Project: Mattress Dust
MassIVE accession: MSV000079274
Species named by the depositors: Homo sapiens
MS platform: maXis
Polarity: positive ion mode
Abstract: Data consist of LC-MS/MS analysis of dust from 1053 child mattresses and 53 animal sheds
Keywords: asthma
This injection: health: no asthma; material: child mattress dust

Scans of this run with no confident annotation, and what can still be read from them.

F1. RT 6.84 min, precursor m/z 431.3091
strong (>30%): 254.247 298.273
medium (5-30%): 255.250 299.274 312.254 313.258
C22H43N2O6+; most likely C22H42N2O6 as [M+H]+. No structure assigned. Likely class: Carboxylic acids and derivatives. A better scan would help confirm this. Estimated probability 0.89.
Structure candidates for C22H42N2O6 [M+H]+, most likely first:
  CCCCCCCCCCCCCC(=O)N(CCO)CCN(CC(=O)O)CC(=O)O 37%
  CCCCCCCCCCCCCCN(CCN(CC(=O)O)CC(=O)O)CC(=O)O 7%
  other 56%
Assigned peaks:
  254.247 C16H32NO+
  298.273 C18H36NO2+
  312.254 C18H34NO3+

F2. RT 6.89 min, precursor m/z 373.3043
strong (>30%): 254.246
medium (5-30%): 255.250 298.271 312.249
Tentatively CCCCCCCCCCCCCC(=O)NCCN(CCO)CC(=O)O or a related isomer (C20H40N2O4, [M+H]+). Likely class: Carboxylic acids and derivatives. Estimated probability 0.59.
Structure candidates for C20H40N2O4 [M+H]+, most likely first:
  CCCCCCCCCCCCCC(=O)NCCN(CCO)CC(=O)O 59%
  other 41%
Assigned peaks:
  254.246 C16H32NO+
  298.271 C18H36NO2+

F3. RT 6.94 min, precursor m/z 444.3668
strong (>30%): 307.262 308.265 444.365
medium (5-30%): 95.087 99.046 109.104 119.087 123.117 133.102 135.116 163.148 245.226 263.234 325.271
Fragments with one fitting formula: 99.046 C5H7O2+, 95.087 C7H11+.

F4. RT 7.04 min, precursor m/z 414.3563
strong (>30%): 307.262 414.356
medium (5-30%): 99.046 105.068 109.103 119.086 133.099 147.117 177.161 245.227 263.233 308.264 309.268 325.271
Best ion formula, uncertain: C24H48NO4+. Some main peaks are unassigned, so the spectrum may be mixed.

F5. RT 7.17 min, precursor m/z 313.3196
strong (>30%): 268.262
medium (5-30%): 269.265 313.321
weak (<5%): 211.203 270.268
[M+H]+ of C19H40N2O; probably N-[3-(dimethylamino)propyl]tetradecanamide, CCCCCCCCCCCCCC(=O)NCCCN(C)C or a near isomer. Likely class: Fatty Acyls. Estimated probability 0.81.
Structure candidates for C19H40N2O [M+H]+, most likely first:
  N-[3-(dimethylamino)propyl]tetradecanamide, CCCCCCCCCCCCCC(=O)NCCCN(C)C 81%
  other 19%
Assigned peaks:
  268.262 C17H34NO+
  313.321 precursor

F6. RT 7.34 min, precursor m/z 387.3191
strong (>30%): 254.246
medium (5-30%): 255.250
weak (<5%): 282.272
Best ion formula, uncertain: C21H43N2O4+. Estimated probability 0.64.
Structure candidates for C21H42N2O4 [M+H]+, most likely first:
  CCCCCCCCCCCCCC(=O)NCCN(CCO)CCC(=O)O 36%
  CCCCCCCCCCCCCC(=O)NCCN(CCO)C(C)C(=O)O 10%
  other 54%
Assigned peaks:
  254.246 C16H32NO+

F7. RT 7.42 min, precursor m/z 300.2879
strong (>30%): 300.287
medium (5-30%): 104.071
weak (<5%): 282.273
Composition C18H38NO2+; not identified further. Estimated probability 1.00.
Assigned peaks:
  104.071 C4H10NO2+
  300.287 precursor

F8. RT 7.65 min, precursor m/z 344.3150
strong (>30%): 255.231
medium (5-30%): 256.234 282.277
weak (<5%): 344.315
Best ion formula, uncertain: C20H42NO3+. Estimated probability 0.74.
Assigned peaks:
  255.231 C16H31O2+
  282.277 C18H36NO+
  344.315 precursor

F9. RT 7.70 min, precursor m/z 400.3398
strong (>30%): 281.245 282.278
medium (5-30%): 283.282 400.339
Composition C23H46NO4+; not identified further. A better scan would help confirm this. Estimated probability 0.91.
Assigned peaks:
  281.245 C18H33O2+
  282.278 C18H36NO+
  400.339 precursor

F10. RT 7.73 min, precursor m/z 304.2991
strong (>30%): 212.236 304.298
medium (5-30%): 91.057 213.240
[M]+ of C21H38N; probably Benzododecinium, CCCCCCCCCCCC[N+](C)(C)Cc1ccccc1 or a near isomer. Likely class: Benzene and substituted derivatives. A better scan would help confirm this. Estimated probability 0.90.
Structure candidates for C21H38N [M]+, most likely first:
  Benzododecinium, CCCCCCCCCCCC[N+](C)(C)Cc1ccccc1 90%
  other 10%
Assigned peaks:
  212.236 C14H30N+
  304.298 precursor

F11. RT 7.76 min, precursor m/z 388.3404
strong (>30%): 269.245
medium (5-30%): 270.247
Composition C22H46NO4+; not identified further. A better scan would help confirm this. Estimated probability 0.96.
Assigned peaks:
  269.245 C17H33O2+

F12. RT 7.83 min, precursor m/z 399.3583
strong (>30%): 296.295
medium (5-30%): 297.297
[M+H]+ of C23H46N2O3; probably pendecamaine, CCCCCCCCCCCCCCCC(=O)NCCC[N+](C)(C)CC(=O)[O-] or a near isomer. Likely class: Carboxylic acids and derivatives. Estimated probability 0.80.
Structure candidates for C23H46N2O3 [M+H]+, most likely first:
  pendecamaine, CCCCCCCCCCCCCCCC(=O)NCCC[N+](C)(C)CC(=O)[O-] 80%
  other 20%
Assigned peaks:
  296.295 C19H38NO+

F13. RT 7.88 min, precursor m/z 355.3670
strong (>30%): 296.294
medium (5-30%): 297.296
Tentatively 3-(hexadecanoylamino)propyl-trimethylazanium, CCCCCCCCCCCCCCCC(=O)NCCC[N+](C)(C)C or a related isomer (C22H47N2O, [M]+). Likely class: Fatty Acyls. Estimated probability 0.51.
Structure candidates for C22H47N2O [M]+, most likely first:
  3-(hexadecanoylamino)propyl-trimethylazanium, CCCCCCCCCCCCCCCC(=O)NCCC[N+](C)(C)C 51%
  other 49%
Assigned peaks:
  296.294 C19H38NO+

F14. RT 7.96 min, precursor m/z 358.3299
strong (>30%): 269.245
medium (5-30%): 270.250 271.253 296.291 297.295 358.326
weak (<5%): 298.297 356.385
Best ion formula, uncertain: C21H44NO3+. A better scan would help confirm this. Estimated probability 0.67.
Assigned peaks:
  269.245 C17H33O2+

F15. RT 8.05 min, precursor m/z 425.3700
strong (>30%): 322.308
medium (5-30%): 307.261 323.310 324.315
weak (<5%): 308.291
Tentatively CCCCCCCCC=CCCCCCCCC(=O)NCCC[N+](C)(C)CC(=O)[O-] or a related isomer (C25H48N2O3, [M+H]+). Estimated probability 0.69.
Structure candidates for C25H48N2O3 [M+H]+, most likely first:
  CCCCCCCCC=CCCCCCCCC(=O)NCCC[N+](C)(C)CC(=O)[O-] 69%
  other 31%
Assigned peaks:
  307.261 C20H35O2+
  322.308 C21H40NO+

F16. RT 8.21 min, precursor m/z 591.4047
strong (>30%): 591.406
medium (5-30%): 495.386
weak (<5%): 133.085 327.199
Best ion formula, uncertain: C31H59O10+. Another ion of the same compound would help confirm this. Estimated probability 0.57.
Assigned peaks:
  327.199 C14H31O8+
  495.386 C26H55O8+
  591.406 precursor

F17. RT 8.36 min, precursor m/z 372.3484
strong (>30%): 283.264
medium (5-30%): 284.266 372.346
Tentatively 2-hexadecanoyloxyethyl-(2-hydroxyethyl)-dimethylazanium, CCCCCCCCCCCCCCCC(=O)OCC[N+](C)(C)CCO or a related isomer (C22H46NO3, [M]+). Likely class: Organonitrogen compounds. Estimated probability 0.63.
Structure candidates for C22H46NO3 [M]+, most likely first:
  2-hexadecanoyloxyethyl-(2-hydroxyethyl)-dimethylazanium, CCCCCCCCCCCCCCCC(=O)OCC[N+](C)(C)CCO 63%
  other 37%
Assigned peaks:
  283.264 C18H35O2+
  372.346 precursor

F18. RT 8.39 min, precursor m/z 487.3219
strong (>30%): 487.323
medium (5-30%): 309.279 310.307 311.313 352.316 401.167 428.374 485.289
Best ion formula, uncertain: C24H48NaO8+. A better scan would help confirm this.

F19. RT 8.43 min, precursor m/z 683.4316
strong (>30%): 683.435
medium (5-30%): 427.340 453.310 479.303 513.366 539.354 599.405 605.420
Tentatively Dereplicator Identification - 26-deoxylaidlomycin, CCC(=O)OC(C(C)C(=O)O)C(C)C1OC2(CCC(C)(C3CCC(C)(C4OC(C5OC(C)(O)C(C)CC5C)CC4C)O3)O2)CC(O)C1C (C37H62O11, [M+H]+). A better scan would help confirm this. Estimated probability 0.57.
Structure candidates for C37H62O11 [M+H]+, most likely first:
  Dereplicator Identification - 26-deoxylaidlomycin, CCC(=O)OC(C(C)C(=O)O)C(C)C1OC2(CCC(C)(C3CCC(C)(C4OC(C5OC(C)(O)C(C)CC5C)CC4C)O3)O2)CC(O)C1C 57%
  other 43%
Assigned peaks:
  427.340 C25H47O5+
  453.310 C22H45O9+
  479.303 C27H43O7+
  513.366 C25H53O10+
  539.354 C30H51O8+
  683.435 precursor

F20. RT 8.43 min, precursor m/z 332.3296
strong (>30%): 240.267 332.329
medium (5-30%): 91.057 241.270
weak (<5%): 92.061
Tentatively dodecyl-[(4-ethylphenyl)methyl]-dimethylazanium, CCCCCCCCCCCC[N+](C)(C)Cc1ccc(CC)cc1 or a related isomer (C23H42N, [M]+). A better scan would help confirm this. Estimated probability 0.54.
Structure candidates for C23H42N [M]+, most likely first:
  dodecyl-[(4-ethylphenyl)methyl]-dimethylazanium, CCCCCCCCCCCC[N+](C)(C)Cc1ccc(CC)cc1 54%
  other 46%
Assigned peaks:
  240.267 C16H34N+
  332.329 precursor

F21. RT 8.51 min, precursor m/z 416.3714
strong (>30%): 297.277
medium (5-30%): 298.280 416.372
Best ion formula, uncertain: C24H50NO4+. Estimated probability 0.60.
Assigned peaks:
  297.277 C19H37O2+
  416.372 precursor

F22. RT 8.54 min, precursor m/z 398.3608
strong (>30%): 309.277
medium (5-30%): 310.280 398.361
Tentatively CCCCCCCCC=CCCCCCCCC(=O)OCC[N+](C)(C)CCO or a related isomer (C24H48NO3, [M]+). Likely class: Fatty Acyls. Estimated probability 0.58.
Structure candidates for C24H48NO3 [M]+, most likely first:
  CCCCCCCCC=CCCCCCCCC(=O)OCC[N+](C)(C)CCO 58%
  other 42%
Assigned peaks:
  309.277 C20H37O2+
  398.361 precursor

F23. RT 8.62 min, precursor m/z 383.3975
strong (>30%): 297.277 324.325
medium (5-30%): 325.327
Tentatively trimethyl-[3-(octadecanoylamino)propyl]azanium, CCCCCCCCCCCCCCCCCC(=O)NCCC[N+](C)(C)C or a related isomer (C24H51N2O, [M]+). Likely class: Fatty Acyls. Estimated probability 0.51.
Structure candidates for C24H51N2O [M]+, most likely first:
  trimethyl-[3-(octadecanoylamino)propyl]azanium, CCCCCCCCCCCCCCCCCC(=O)NCCC[N+](C)(C)C 42%
  trimethyl-[2-[methyl(octadecanoyl)amino]ethyl]azanium, CCCCCCCCCCCCCCCCCC(=O)N(C)CC[N+](C)(C)C 4%
  other 54%
Assigned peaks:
  324.325 C21H42NO+

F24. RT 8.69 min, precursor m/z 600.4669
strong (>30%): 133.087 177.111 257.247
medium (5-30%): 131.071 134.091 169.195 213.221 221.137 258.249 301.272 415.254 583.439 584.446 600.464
Tentatively Polidocanol, CCCCCCCCCCCCOCCOCCOCCOCCOCCOCCOCCOCCOCCO or a related isomer (C30H62O10, [M+NH4]+). Likely class: Organooxygen compounds. Estimated probability 0.58.
Structure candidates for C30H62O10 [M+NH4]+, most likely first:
  Polidocanol, CCCCCCCCCCCCOCCOCCOCCOCCOCCOCCOCCOCCOCCO 58%
  other 42%
Assigned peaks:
  131.071 C6H11O3+
  169.195 C12H25+
  213.221 C14H29O+
  221.137 C10H21O5+
  257.247 C16H33O2+
  301.272 C18H37O3+
  415.254 C18H39O10+
  583.439 C30H63O10+
  600.464 precursor

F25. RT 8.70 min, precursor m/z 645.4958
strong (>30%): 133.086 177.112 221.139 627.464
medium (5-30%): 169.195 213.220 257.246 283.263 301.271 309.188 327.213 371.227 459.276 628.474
Candidate ion formulas, none certain: C35H70N2O6P+ (score 0.11, explains 100%). Neutral losses: NH3 to 628.474. Fragments with one fitting formula: 169.195 C12H25+.

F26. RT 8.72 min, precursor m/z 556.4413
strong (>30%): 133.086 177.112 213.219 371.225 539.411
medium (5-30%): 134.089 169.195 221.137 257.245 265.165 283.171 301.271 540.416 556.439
Tentatively Octaethylene glycol monododecyl ether, CCCCCCCCCCCCOCCOCCOCCOCCOCCOCCOCCOCCO or a related isomer (C28H58O9, [M+NH4]+). Likely class: Organooxygen compounds. Estimated probability 0.60.
Structure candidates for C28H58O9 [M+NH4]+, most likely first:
  Octaethylene glycol monododecyl ether, CCCCCCCCCCCCOCCOCCOCCOCCOCCOCCOCCOCCO 60%
  other 40%
Assigned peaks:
  169.195 C12H25+
  213.219 C14H29O+
  221.137 C10H21O5+
  257.245 C16H33O2+
  265.165 C12H25O6+
  301.271 C18H37O3+
  371.225 C16H35O9+
  539.411 C28H59O9+
  556.439 precursor

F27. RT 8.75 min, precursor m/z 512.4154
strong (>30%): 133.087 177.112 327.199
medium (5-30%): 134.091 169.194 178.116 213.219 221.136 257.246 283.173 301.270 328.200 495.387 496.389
Tentatively Dodecylheptaglycol, CCCCCCCCCCCCOCCOCCOCCOCCOCCOCCOCCO or a related isomer (C26H54O8, [M+NH4]+). Likely class: Organooxygen compounds. Estimated probability 0.63.
Structure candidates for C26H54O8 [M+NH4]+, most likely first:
  Dodecylheptaglycol, CCCCCCCCCCCCOCCOCCOCCOCCOCCOCCOCCO 63%
  other 37%
Assigned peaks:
  169.194 C12H25+
  221.136 C10H21O5+
  257.246 C16H33O2+
  283.173 C12H27O7+
  327.199 C14H31O8+
  495.387 C26H55O8+

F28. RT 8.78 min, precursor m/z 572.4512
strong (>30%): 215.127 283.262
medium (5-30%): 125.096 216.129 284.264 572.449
Best ion formula, uncertain: C32H62NO7+. Estimated probability 0.67.
Structure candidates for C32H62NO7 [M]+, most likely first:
  CCCCCCCCCCCCCCCC(=O)OCC[N+](C)(CCO)CCOC(=O)CCCCCCCC(=O)O (in silico) 14%
  other 86%
Assigned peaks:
  125.096 C8H13O+
  215.127 C11H19O4+
  283.262 C18H35O2+
  572.449 precursor

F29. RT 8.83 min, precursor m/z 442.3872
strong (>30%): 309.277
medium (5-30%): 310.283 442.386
Best ion formula, uncertain: C26H52NO4+. A better scan would help confirm this. Estimated probability 0.87.
Assigned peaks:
  309.277 C20H37O2+
  442.386 precursor
